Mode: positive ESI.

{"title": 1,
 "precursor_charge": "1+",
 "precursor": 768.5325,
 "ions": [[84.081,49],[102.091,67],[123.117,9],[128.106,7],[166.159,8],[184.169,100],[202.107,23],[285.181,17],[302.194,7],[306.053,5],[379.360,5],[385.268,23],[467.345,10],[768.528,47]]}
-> Fragments with one fitting formula: 166.159 C11H20N+, 128.106 C7H14NO+, 123.117 C9H15+, 102.091 C5H12NO+, 84.081 C5H10N+. Commonly read as 84.081 (lysine or pipecolate immonium), though other structures fit. RT = 2.6 min

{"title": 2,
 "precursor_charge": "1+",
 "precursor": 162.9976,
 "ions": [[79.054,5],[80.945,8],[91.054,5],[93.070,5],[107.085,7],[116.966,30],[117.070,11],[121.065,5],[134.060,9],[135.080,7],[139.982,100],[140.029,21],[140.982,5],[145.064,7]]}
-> Reads as inorganic or metal-containing ion. A better scan would help confirm this. RT = 2.6 min

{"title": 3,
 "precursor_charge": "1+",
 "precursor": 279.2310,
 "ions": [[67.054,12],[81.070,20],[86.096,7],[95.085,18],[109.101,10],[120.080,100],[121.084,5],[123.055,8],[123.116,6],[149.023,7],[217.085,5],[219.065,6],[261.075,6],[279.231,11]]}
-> Fragments with one fitting formula: 123.116 C9H15+, 109.101 C8H13+, 95.085 C7H11+, 86.096 C5H12N+, 81.070 C6H9+, 67.054 C5H7+. RT = 2.7 min

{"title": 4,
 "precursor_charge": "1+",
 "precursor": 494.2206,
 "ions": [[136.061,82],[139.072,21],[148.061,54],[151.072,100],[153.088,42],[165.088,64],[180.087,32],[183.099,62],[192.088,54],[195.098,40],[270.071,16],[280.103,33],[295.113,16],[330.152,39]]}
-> Fragments with one fitting formula: 148.061 C6H6N5+, 136.061 C5H6N5+. Commonly read as 136.061 (protonated adenine), though other structures fit. RT = 2.7 min

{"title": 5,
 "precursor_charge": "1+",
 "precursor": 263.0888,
 "ions": [[67.054,8,"C5H7+"],[81.070,18,"C6H9+"],[95.085,18,"C7H11+"],[97.028,8,"C5H5O2+"],[109.101,13,"C8H13+"],[123.117,7,"C9H15+"],[124.039,10],[133.101,7,"C10H13+"],[199.027,10],[217.036,13],[217.085,9],[245.080,11],[245.226,15],[263.089,100,"precursor"]]}
-> Tentative composition C12H16NaO5+. RT = 2.7 min

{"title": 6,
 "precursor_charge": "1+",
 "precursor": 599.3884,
 "ions": [[84.081,55,"C5H10N+"],[102.091,15,"C5H12NO+"],[115.039,9,"C5H7O3+"],[123.116,39,"C9H15+"],[159.065,19,"C7H11O4+"],[166.159,19,"C11H20N+"],[184.169,88,"C11H22NO+"],[202.107,16,"C9H16NO4+"],[216.122,100,"C10H18NO4+"],[285.180,20,"C14H25N2O4+"],[298.200,47,"C16H28NO4+"],[385.268,11,"C20H37N2O5+"],[499.299,12,"C25H43N2O8+"],[599.388,71,"precursor"]]}
-> Tentative composition C31H55N2O9+. RT = 2.7 min

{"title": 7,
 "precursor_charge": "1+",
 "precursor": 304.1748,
 "ions": [[69.033,4],[113.059,100,"C6H9O2+"],[114.063,3],[130.065,12],[160.075,3],[221.025,5],[236.059,5],[238.074,6],[254.069,20],[281.046,5],[282.064,16],[286.078,3],[287.035,3],[300.074,5]]}
-> [M+NH4]+ of C14H22O6; best candidate, uncertain: C=C(C)C(=O)OCCOCCOCCOC(=O)C(=C)C. Class: Carboxylic acids and derivatives. RT = 2.7 min.
Chance of each structure for C14H22O6 [M+NH4]+: C=C(C)C(=O)OCCOCCOCCOC(=O)C(=C)C, p=0.62 | other, p=0.38

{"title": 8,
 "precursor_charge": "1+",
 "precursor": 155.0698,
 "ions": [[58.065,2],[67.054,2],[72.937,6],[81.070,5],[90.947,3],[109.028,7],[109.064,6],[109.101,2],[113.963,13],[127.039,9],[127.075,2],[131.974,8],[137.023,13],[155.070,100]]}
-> Tentative composition C8H11O3+. RT = 2.8 min

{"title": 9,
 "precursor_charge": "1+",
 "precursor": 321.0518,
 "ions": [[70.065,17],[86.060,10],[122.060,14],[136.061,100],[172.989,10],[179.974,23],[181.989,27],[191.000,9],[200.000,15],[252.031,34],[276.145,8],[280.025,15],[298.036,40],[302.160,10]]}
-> Reads as iron adduct ion (FeC13H17N2O4+). RT = 2.8 min

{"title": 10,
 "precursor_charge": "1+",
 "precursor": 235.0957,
 "ions": [[147.044,54,"C9H7O2+ (loss of C4H8O2)"],[153.065,11],[161.096,22,"C11H13O+ (loss of C2H2O3)"],[174.067,10,"C11H10O2+•"],[175.075,30,"C11H11O2+ (loss of C2H4O2)"],[175.111,9],[185.059,14,"C12H9O2+ (loss of CH6O2)"],[189.090,36,"C12H13O2+ (loss of CH2O2)"],[189.126,8],[191.069,39,"C11H11O3+ (loss of C2H4O)"],[207.064,9,"C11H11O4+ (loss of C2H4)"],[217.085,98,"C13H13O3+ (loss of H2O)"],[218.080,25],[235.095,100,"precursor"]]}
-> C13H15O4+; most likely C13H14O4 as [M+H]+. No structure assigned. RT = 2.8 min.
Chance of each structure for C13H14O4 [M+H]+: O=C(C=Cc1ccc(O)cc1)OCC=CCO (in silico), p=0.09 | Coixinden B, COC1=CC(O)(C(C)=O)c2ccc(OC)cc21, p=0.04 | other, p=0.87

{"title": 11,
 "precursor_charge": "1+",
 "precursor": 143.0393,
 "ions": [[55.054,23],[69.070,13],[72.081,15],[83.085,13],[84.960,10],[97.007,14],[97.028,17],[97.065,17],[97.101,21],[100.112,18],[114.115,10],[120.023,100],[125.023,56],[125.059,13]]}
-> Fragments with one fitting formula: 97.065 C6H9O+, 69.070 C5H9+. RT = 2.8 min

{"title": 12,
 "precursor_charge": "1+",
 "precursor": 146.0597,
 "ions": [[91.054,5,"C7H7+ (loss of C2HNO)"],[100.075,1],[100.112,3],[103.054,2,"C8H7+ (loss of HNCO)"],[105.069,2],[117.070,1],[118.065,12,"C8H8N+ (loss of CO)"],[119.049,11,"C8H7O+ (loss of HCN)"],[119.085,2],[122.019,14],[123.964,2],[124.014,2],[128.049,1,"C9H6N+ (loss of H2O)"],[146.060,100,"precursor"]]}
-> Tentative composition C9H8NO+. RT = 2.8 min

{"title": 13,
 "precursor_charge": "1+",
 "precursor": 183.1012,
 "ions": [[72.080,15],[95.049,14,"C6H7O+ (loss of C4H8O2)"],[105.070,20,"C8H9+ (loss of C2H6O3)"],[113.963,73],[123.044,28,"C7H7O2+ (loss of C3H8O)"],[125.059,21,"C7H9O2+ (loss of C3H6O)"],[131.974,46],[137.096,26,"C9H13O+ (loss of CH2O2)"],[139.075,27,"C8H11O2+ (loss of C2H4O)"],[141.958,17],[159.969,29],[165.090,24,"C10H13O2+ (loss of H2O)"],[167.070,15,"C9H11O3+ (loss of CH4)"],[183.102,100,"precursor"]]}
-> C10H15O3+; most likely C10H14O3 as [M+H]+. No structure assigned. RT = 2.8 min

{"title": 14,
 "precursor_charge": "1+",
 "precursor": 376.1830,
 "ions": [[70.063,1],[92.045,1],[178.083,2],[196.094,1],[203.079,3],[275.136,6,"C13H20N2NaO3+"],[292.162,7,"C13H23N3NaO3+ (loss of C4H4O2)"],[330.178,9,"C16H25N3NaO3+ (loss of CH2O2)"],[344.157,8,"C16H23N3NaO4+ (loss of CH4O)"],[358.173,100,"C17H25N3NaO4+ (loss of H2O)"],[359.176,10],[376.183,49,"precursor"]]}
-> Tentative composition C17H27N3NaO5+. RT = 2.8 min

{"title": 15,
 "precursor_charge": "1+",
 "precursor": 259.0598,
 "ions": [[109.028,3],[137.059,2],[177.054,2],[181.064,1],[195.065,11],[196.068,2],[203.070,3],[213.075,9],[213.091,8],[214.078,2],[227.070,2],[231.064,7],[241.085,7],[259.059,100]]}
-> C14H11O5+; most likely C14H10O5 as [M+H]+. No structure assigned. RT = 2.8 min

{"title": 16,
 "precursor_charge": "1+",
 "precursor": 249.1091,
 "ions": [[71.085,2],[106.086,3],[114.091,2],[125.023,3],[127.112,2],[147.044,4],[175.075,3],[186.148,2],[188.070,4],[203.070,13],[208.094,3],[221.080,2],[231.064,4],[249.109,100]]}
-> Ion formula C12H18NaO4+; adduct and structure open. Another ion of the same compound would help confirm this. RT = 2.8 min

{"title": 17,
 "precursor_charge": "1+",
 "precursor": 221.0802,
 "ions": [[69.033,20,"C4H5O+"],[86.060,12],[105.070,13,"C8H9+"],[111.044,33,"C6H7O2+"],[119.049,11,"C8H7O+"],[121.064,14,"C8H9O+"],[139.072,14],[151.072,49],[165.088,16],[175.075,28,"C11H11O2+ (loss of CH2O2)"],[175.111,20],[193.085,10,"C11H13O3+ (loss of CO)"],[203.068,14],[221.080,100,"precursor"]]}
-> Ion formula C12H13O4+; adduct and structure open. A better scan would help confirm this. RT = 2.9 min

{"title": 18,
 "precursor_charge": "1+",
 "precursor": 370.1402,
 "ions": [[95.049,16,"C6H7O+"],[101.060,11,"C5H9O2+"],[111.043,11,"C6H7O2+"],[113.015,11,"C6H6Cl+"],[121.065,100,"C8H9O+"],[129.010,14,"C6H6ClO+"],[129.054,13,"C6H9O3+"],[141.010,27,"C7H6ClO+"],[144.102,25,"C7H14NO2+"],[147.065,14,"C6H11O4+"],[161.059,12,"C10H9O2+"],[278.094,12,"C15H17ClNO2+ (loss of C3H8O3)"],[352.129,11,"C18H23ClNO4+ (loss of H2O)"],[370.138,17,"precursor"]]}
-> C18H25ClNO5+; most likely C18H24ClNO5 as [M+H]+. No structure assigned. RT = 2.9 min

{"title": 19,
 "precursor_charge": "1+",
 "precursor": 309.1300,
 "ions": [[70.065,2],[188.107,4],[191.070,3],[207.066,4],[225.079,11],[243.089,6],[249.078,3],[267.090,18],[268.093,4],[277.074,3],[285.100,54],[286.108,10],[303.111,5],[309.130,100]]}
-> Tentative composition C14H22NaO6+. This spectrum alone may not be enough to confirm it. RT = 2.9 min

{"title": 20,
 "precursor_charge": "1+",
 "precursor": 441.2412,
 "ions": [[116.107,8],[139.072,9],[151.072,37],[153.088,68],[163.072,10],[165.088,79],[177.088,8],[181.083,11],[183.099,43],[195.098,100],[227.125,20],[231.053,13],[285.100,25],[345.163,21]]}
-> Fragments with one fitting formula: 116.107 C6H14NO+. RT = 2.9 min

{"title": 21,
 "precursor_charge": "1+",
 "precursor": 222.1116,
 "ions": [[58.065,13,"C3H8N+"],[69.033,10,"C4H5O+"],[86.060,100,"C4H8NO+"],[91.054,25,"C7H7+"],[105.069,9,"C8H9+"],[111.044,17,"C6H7O2+"],[119.049,15,"C8H7O+"],[126.115,60],[149.059,10,"C9H9O2+ (loss of C3H7NO)"],[151.072,22],[178.122,13,"C11H16NO+ (loss of CO2)"],[181.085,18,"C10H13O3+ (loss of C2H3N)"],[205.085,16,"C12H13O3+ (loss of NH3)"],[222.112,46,"precursor"]]}
-> C12H16NO3+; most likely C12H15NO3 as [M+H]+. No structure assigned. RT = 2.9 min

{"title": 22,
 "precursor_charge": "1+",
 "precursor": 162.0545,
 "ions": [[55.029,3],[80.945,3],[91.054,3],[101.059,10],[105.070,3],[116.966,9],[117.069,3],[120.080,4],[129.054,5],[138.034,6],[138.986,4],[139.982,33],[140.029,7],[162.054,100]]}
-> Tentative composition C9H8NO2+. RT = 2.9 min

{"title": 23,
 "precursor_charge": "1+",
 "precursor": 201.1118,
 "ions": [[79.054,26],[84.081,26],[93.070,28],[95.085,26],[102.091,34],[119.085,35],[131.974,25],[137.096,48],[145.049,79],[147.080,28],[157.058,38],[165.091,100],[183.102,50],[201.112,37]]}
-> Precursor loses H2O to 183.102, 2 H2O to 165.091, C4H8 to 145.049, CH2O2 + H2O to 137.096. Fragments with one fitting formula: 145.049 C6H9O4+, 137.096 C9H13O+, 95.085 C7H11+, 93.070 C7H9+, 84.081 C5H10N+, 79.054 C6H7+. Commonly read as 84.081 (lysine or pipecolate immonium), though other structures fit. RT = 2.9 min

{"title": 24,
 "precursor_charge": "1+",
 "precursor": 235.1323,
 "ions": [[129.070,33,"C10H9+"],[147.116,36,"C11H15+ (loss of C3H4O3)"],[157.101,50,"C12H13+ (loss of C2H6O3)"],[161.095,26,"C11H13O+ (loss of C3H6O2)"],[171.116,44,"C13H15+ (loss of CH2O2 + H2O)"],[175.075,35,"C11H11O2+ (loss of C3H8O)"],[175.111,31,"C12H15O+ (loss of C2H4O2)"],[189.090,40,"C12H13O2+ (loss of C2H6O)"],[189.127,35,"C13H17O+ (loss of CH2O2)"],[191.070,44,"C11H11O3+ (loss of C3H8)"],[199.111,51,"C14H15O+ (loss of 2 H2O)"],[217.085,100],[217.121,54,"C14H17O2+ (loss of H2O)"],[235.133,82,"precursor"]]}
-> Ion formula C14H19O3+; adduct and structure open. RT = 3.0 min

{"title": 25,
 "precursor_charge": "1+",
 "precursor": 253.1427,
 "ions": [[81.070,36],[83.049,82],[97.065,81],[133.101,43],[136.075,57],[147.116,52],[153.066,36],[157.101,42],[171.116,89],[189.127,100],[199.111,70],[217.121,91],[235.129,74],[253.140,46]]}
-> Precursor loses 2 H2O to 217.121, 3 H2O to 199.111, CH2O2 + H2O to 189.127. Fragments with one fitting formula: 147.116 C11H15+, 133.101 C10H13+, 97.065 C6H9O+, 83.049 C5H7O+, 81.070 C6H9+. RT = 3.0 min

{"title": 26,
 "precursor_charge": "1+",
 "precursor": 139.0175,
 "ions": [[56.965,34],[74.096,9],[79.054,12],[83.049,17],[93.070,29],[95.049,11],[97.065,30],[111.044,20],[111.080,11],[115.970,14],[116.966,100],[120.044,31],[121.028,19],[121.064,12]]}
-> No confident match or formula. RT = 3.0 min

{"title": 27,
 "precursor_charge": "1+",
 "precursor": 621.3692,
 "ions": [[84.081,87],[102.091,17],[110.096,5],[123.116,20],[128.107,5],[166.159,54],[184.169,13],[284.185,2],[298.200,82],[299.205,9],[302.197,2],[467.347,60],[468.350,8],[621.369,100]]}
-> Formula candidates: C28H53N4O11+ 0.10. Fragments with one fitting formula: 166.159 C11H20N+, 128.107 C7H14NO+, 123.116 C9H15+, 110.096 C7H12N+, 102.091 C5H12NO+, 84.081 C5H10N+. Commonly read as 84.081 (lysine or pipecolate immonium), though other structures fit. RT = 3.0 min

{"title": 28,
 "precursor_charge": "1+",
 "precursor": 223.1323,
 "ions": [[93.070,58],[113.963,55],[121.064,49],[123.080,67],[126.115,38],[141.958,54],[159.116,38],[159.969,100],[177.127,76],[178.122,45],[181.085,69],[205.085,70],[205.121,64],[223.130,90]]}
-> Precursor loses H2O to 205.121, C3H6 to 181.085, CH2O2 to 177.127, CH2O2 + H2O to 159.116. Fragments with one fitting formula: 159.116 C12H15+, 123.080 C8H11O+, 121.064 C8H9O+, 93.070 C7H9+. RT = 3.0 min

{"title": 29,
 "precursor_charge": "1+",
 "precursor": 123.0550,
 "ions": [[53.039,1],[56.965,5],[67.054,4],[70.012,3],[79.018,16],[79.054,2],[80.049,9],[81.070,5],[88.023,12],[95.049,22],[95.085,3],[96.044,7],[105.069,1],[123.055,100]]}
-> Ion formula C6H7N2O+; adduct and structure open. RT = 3.0 min

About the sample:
Organism or sample type: Alternaria
Mass spectrometer: Q Exactive
Time: 3 weeks
Method: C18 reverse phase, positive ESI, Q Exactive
Extract: ethyl acetate
Material: fungal culture extract
Data set: Chemical and Genetic Fungal Diversity
Tags: LCMS, ALTERNARIA
